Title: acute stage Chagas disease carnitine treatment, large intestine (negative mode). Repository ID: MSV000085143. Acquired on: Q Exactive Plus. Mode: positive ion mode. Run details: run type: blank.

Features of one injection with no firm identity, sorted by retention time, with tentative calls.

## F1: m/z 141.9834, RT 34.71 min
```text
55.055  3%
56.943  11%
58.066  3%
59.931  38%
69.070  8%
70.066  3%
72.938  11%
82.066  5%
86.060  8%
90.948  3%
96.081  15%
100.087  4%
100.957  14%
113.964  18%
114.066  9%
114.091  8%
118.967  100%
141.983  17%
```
Unknown.

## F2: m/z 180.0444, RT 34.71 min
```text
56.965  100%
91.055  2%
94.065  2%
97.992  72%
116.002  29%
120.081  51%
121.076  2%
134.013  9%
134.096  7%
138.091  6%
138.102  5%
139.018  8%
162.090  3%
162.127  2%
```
Probably not a sample metabolite as such: calcium adduct ion, CaC6H10N3O+.

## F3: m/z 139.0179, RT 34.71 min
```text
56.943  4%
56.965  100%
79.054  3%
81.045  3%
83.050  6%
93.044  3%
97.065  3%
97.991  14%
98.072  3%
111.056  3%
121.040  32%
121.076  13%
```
Probably not a sample metabolite as such: calcium adduct ion, CaC4H7N2O+. A better scan would help confirm this.

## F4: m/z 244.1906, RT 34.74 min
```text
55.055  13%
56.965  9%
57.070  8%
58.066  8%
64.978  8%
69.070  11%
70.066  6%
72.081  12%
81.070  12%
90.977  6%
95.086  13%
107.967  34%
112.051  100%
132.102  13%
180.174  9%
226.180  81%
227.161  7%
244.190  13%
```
Composition C13H26NO3+; not identified further.

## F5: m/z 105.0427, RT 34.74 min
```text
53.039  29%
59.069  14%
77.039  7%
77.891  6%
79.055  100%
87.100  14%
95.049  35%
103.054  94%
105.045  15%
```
No annotation.

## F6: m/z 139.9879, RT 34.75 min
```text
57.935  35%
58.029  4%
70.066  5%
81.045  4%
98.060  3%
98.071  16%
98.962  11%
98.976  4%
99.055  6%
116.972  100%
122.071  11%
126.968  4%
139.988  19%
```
Unknown.

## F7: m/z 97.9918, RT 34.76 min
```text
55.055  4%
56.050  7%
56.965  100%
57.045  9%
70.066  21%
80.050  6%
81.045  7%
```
No annotation.

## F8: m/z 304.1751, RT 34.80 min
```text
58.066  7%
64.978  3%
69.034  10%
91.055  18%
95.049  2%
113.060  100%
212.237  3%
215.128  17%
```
Likely C=C(C)C(=O)OCCOCCOCCOC(=O)C(=C)C (C14H22O6, [M+NH4]+). Class: Carboxylic acids and derivatives.
Ranked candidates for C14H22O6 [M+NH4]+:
  C=C(C)C(=O)OCCOCCOCCOC(=O)C(=C)C, p=0.75
  other, p=0.25

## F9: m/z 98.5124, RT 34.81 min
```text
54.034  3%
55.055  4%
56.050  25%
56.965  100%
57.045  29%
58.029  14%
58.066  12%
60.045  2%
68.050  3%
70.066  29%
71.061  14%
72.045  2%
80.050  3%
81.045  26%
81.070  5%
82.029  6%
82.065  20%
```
Unknown.

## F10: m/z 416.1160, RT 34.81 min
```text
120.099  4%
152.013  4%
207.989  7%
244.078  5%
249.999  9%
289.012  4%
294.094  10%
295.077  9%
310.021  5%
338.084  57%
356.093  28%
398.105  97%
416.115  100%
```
Ion C15H23NNaO11+, likely [M+Na]+ of C15H23NO11; structure open.
Ranked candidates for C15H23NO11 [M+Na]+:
  CC(=O)NC1C(O)CC(O)(C(=O)O)OC1C(OC(C)=O)C(O)COC(C)=O, p=0.13
  CC(=O)NC1C(O)CC(O)(C(=O)O)OC1C(O)C(COC(C)=O)OC(C)=O, p=0.08
  CC(=O)NC(C(O)CC(=O)C(=O)O)C(O)C(OC(C)=O)C(O)COC(C)=O, p=0.04
  CC(=O)NC1C(OC(C)=O)CC(O)(C(=O)O)OC1C(O)C(O)COC(C)=O (in silico), p=0.03
  other, p=0.72

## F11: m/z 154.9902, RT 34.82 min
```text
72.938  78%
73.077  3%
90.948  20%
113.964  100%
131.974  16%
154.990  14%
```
Likely inorganic or metal-containing ion.

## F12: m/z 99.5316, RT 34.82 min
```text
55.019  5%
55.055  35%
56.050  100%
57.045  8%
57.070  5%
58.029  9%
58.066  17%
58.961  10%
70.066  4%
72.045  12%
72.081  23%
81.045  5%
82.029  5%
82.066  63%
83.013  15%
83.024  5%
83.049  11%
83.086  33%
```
Unknown.

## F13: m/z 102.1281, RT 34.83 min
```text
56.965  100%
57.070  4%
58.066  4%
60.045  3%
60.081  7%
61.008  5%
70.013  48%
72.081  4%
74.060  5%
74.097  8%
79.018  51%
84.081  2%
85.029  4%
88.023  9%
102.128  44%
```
No annotation.

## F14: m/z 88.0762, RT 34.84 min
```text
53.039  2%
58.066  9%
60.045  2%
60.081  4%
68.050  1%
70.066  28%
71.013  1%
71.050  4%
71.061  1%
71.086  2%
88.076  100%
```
Ion C4H10NO+, likely [M+H]+ of C4H9NO; structure open.
Ranked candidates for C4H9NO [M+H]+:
  2-methylazetidin-2-ol, CC1(O)CCN1, p=0.07
  3-aminobut-3-en-2-ol, C=C(N)C(C)O, p=0.05
  1-imino-2-methylpropan-2-ol, CC(C)(O)C=N, p=0.03
  other, p=0.85

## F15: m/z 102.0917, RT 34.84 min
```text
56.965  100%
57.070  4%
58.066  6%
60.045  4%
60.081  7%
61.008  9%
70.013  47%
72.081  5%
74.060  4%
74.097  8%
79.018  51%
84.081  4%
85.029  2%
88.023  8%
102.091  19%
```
Low-mass fragments fit 74.097 C4H12N+, 72.081 C4H10N+.

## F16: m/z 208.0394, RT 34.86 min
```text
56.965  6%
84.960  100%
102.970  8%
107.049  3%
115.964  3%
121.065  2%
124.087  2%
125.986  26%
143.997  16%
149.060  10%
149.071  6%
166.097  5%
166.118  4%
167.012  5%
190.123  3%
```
Likely inorganic or metal-containing ion.

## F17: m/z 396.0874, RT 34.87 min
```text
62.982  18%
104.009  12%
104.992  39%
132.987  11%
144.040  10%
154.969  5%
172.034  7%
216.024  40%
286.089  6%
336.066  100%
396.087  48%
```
Mass differences fit C2H4O2 to 336.066, C6H12O6 to 216.024.

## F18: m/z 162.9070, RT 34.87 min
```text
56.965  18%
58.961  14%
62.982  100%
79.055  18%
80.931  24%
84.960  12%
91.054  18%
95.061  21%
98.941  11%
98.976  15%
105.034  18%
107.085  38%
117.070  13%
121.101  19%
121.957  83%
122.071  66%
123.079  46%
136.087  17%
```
Unknown.

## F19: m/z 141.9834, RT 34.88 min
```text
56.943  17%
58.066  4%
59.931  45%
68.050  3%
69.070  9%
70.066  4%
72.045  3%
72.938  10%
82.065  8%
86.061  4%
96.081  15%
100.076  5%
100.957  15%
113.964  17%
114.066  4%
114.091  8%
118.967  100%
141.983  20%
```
Not annotated.

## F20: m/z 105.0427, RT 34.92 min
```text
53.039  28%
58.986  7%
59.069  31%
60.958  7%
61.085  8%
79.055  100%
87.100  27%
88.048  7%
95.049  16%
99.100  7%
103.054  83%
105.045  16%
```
No confident match or formula.

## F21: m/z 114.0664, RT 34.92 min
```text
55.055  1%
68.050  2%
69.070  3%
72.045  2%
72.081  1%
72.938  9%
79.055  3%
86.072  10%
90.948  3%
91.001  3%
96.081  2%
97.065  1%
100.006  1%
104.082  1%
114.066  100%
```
Composition C4H8N3O+; not identified further. A better scan would help confirm this.

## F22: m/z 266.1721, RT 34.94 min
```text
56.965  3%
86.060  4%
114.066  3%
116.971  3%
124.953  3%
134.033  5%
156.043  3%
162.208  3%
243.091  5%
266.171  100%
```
Composition C13H25NNaO3+; not identified further. Another ion of the same compound would help confirm this.

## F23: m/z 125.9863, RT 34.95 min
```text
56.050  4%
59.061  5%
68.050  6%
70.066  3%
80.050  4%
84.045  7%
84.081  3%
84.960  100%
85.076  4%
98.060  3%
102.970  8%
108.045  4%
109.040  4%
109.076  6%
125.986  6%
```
No annotation.

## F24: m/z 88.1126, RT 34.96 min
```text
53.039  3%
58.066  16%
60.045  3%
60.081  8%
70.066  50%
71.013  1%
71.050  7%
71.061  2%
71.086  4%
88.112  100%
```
Ion C5H14N+, likely [M+H]+ of C5H13N; structure open.

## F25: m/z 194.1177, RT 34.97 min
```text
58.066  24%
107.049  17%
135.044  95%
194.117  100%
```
Tentatively (4-carboxyphenyl)methyl-trimethylazanium, C[N+](C)(C)Cc1ccc(C(=O)O)cc1 (C11H16NO2, [M]+).
Ranked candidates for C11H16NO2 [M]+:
  (4-carboxyphenyl)methyl-trimethylazanium, C[N+](C)(C)Cc1ccc(C(=O)O)cc1, p=0.58
  (3-carboxyphenyl)methyl-trimethylazanium, C[N+](C)(C)Cc1cccc(C(=O)O)c1, p=0.06
  other, p=0.36
